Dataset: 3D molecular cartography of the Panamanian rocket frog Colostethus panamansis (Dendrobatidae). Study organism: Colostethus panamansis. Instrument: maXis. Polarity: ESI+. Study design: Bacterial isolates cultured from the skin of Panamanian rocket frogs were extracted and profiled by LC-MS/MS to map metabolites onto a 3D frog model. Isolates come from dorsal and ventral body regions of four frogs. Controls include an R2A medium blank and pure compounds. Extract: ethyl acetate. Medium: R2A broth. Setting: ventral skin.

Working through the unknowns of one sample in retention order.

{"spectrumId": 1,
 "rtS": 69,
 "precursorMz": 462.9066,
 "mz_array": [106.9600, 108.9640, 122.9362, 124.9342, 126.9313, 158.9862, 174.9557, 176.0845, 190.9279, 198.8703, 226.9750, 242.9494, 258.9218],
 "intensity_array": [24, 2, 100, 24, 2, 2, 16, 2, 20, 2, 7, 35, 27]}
Reads as inorganic or metal-containing ion. Confidence 0.80.

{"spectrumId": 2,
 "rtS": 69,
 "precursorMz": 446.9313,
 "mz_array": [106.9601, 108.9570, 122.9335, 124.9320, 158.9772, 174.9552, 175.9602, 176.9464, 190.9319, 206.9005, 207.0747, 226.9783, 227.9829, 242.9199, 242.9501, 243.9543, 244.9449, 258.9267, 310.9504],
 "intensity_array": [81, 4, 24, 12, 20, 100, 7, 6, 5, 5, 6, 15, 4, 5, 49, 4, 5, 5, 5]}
Reads as inorganic or metal-containing ion. Confidence 0.80.

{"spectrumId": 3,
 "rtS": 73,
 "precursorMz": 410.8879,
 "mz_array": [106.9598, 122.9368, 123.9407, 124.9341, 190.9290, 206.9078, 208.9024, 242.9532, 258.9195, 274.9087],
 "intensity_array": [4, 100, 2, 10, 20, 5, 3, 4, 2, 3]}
Reads as inorganic or metal-containing ion. Confidence 0.80.

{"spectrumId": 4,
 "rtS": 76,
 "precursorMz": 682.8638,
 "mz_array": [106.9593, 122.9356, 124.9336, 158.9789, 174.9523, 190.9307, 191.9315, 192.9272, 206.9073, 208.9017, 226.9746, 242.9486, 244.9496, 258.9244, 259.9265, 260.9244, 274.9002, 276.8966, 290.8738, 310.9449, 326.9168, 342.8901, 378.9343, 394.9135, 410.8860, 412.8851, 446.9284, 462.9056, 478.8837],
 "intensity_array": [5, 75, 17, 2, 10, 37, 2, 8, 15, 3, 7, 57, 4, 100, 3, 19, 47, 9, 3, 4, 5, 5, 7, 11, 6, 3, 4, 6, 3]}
Reads as inorganic or metal-containing ion. Confidence 0.80.

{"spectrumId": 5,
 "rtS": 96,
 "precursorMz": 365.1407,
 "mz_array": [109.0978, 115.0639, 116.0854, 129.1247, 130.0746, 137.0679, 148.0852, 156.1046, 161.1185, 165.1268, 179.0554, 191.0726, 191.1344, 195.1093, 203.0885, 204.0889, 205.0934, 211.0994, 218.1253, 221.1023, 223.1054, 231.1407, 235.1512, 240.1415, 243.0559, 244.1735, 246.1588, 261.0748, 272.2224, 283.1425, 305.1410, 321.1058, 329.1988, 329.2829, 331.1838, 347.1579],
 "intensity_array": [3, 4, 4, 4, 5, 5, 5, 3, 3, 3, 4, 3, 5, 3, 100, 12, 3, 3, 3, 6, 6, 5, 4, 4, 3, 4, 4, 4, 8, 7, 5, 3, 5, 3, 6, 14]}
Tentative composition C20H22NaO5+. Another ion of the same compound would help confirm this.

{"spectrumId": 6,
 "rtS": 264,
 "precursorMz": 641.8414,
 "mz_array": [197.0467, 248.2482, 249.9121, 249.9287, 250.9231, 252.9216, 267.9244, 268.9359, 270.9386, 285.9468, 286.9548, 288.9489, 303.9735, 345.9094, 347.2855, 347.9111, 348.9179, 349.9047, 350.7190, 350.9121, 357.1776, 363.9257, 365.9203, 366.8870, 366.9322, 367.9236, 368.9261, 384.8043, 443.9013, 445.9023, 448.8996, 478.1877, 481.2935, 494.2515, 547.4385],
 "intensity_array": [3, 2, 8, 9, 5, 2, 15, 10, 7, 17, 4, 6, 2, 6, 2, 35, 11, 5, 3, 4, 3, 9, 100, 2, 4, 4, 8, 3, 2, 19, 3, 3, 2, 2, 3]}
Reads as inorganic or metal-containing ion. Confidence 0.80.

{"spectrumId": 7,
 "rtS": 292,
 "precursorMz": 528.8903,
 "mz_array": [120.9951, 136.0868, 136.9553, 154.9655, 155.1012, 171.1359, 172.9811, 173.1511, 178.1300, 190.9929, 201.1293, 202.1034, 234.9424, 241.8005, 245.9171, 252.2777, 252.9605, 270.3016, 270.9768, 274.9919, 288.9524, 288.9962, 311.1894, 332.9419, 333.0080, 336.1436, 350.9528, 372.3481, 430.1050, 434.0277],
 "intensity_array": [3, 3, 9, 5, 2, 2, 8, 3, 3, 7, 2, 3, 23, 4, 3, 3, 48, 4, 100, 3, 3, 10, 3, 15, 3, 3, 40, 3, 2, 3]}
Reads as inorganic or metal-containing ion. Confidence 0.80.

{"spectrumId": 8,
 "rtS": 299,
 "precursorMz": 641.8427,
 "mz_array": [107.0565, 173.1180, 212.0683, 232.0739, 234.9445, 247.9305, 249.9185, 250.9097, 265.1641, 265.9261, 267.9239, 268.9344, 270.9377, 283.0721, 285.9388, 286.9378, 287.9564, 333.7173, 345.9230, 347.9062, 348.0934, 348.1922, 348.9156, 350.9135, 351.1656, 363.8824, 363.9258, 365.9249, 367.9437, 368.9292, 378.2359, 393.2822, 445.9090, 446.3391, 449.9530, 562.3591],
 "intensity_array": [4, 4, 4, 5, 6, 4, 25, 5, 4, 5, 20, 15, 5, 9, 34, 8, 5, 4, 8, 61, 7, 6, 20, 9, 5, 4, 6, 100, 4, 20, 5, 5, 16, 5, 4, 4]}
Reads as inorganic or metal-containing ion. Confidence 0.80.

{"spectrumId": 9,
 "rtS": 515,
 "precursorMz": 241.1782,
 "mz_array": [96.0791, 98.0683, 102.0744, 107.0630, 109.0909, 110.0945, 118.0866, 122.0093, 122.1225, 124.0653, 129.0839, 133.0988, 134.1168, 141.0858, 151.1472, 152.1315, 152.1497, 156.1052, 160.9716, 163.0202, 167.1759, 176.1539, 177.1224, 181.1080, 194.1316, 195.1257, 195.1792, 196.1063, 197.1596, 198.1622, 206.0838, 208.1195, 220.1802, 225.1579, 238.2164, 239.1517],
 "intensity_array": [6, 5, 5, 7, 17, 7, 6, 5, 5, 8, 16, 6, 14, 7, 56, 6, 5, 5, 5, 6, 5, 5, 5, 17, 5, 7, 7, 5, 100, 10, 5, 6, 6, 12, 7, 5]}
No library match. Formula: undetermined.

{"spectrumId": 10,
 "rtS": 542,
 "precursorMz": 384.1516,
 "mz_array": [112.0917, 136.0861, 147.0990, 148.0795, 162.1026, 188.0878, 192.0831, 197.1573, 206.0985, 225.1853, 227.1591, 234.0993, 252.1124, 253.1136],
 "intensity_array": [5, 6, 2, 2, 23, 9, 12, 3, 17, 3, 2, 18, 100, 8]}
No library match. Formula candidates: C18H21F3N3O3+ 0.12.

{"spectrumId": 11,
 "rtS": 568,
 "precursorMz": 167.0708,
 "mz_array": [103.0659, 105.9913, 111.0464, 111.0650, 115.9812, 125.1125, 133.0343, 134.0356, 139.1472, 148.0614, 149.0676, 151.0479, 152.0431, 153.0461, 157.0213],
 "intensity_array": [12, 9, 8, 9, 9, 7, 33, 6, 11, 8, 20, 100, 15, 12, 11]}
Tentative composition C9H11O3+. A better scan would help confirm this. Some main peaks are unassigned, so the spectrum may be mixed.

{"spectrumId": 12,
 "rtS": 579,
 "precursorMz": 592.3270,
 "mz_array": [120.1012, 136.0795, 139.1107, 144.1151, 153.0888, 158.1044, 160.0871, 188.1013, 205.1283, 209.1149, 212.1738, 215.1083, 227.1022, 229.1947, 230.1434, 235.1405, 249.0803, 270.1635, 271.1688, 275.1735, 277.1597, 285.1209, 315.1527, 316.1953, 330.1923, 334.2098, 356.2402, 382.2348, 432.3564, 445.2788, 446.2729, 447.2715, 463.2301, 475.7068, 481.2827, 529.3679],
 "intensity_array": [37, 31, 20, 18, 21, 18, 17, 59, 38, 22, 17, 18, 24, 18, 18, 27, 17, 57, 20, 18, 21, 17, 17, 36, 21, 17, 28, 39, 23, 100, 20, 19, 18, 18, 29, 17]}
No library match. Formula: undetermined. Losses from the precursor: C6H10O4 to 446.2729. By mass alone: 120.1012 C5H14NO2+.

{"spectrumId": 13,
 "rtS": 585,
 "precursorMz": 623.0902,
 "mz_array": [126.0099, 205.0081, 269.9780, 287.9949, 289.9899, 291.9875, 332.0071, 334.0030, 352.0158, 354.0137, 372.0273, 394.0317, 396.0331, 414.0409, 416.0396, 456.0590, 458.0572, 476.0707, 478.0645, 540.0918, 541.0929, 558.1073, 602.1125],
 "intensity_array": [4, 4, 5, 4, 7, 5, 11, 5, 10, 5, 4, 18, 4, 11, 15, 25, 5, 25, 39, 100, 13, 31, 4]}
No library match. Formula candidates: C18H29N2O18P2+ 0.09.

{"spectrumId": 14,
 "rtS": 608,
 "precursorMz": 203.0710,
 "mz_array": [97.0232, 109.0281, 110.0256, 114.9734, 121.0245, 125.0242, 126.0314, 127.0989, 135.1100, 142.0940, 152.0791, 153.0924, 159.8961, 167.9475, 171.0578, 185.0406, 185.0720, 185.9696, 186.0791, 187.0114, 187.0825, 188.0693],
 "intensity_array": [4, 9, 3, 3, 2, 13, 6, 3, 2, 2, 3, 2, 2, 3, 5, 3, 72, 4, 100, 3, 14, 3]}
Tentative composition C12H11O3+. A better scan would help confirm this. Some main peaks are unassigned, so the spectrum may be mixed.

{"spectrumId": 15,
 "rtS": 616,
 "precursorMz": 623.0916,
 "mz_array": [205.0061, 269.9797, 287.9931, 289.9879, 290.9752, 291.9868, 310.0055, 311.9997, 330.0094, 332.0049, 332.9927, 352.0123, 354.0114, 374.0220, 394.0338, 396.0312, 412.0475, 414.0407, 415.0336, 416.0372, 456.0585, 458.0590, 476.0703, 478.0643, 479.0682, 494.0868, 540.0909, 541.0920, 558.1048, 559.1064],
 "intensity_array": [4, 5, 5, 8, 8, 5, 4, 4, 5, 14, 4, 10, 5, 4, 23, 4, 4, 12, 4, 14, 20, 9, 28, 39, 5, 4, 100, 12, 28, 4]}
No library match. Formula candidates: C23H27O18S+ 0.28; C26H23O18+ 0.24.
